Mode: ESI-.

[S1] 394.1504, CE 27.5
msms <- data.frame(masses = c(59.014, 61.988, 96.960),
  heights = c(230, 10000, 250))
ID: Ion formula probably C19H24NO8-. Confidence 0.74.

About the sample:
Study organism: Bletilla striata
MS platform: Q Exactive
Title: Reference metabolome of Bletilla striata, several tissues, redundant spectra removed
